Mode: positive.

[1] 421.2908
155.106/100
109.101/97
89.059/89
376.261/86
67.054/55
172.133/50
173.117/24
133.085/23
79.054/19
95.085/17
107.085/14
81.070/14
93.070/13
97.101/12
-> Low-mass fragments fit 173.117 C9H17O3+, 172.133 C9H18NO2+, 155.106 C9H15O2+, 133.085 C6H13O3+, 109.101 C8H13+, 107.085 C8H11+, 97.101 C7H13+, 95.085 C7H11+, 93.070 C7H9+, 89.059 C4H9O2+, 81.070 C6H9+, 79.054 C6H7+, 67.054 C5H7+. Formula candidates: C20H41N2O7+ (score 0.36, explains 85%). Elutes at 15.2 min.

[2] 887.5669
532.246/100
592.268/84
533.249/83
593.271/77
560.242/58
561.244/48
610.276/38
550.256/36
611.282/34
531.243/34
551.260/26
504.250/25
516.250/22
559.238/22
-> Ion formula probably C55H75N4O6+. Class: Tetrapyrroles and derivatives. Elutes at 15.2 min.
Peaks:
- 532.246 = C35H34NO4+
- 560.242 = C36H34NO5+
- 592.268 = C37H38NO6+
- 610.276 = C35H38N4O6+•

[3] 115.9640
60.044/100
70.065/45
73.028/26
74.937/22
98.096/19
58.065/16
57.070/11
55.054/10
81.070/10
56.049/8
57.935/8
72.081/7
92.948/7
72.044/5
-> Unknown. Elutes at 15.2 min.

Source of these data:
Organism or sample type: Piper
Mass spectrometer: Orbitrap ID-X
Preparation in this study: Leaf tissue extracted with ethanol/water (75:25); LC-HRMS on Orbitrap ID-X, dd-MS2 acquisition, 1 uL injection.
Extract: ethanol/water 75:25
Material: leaf
Method: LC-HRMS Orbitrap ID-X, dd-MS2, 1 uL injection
Project: Piper Plants LC-HRMS Screening
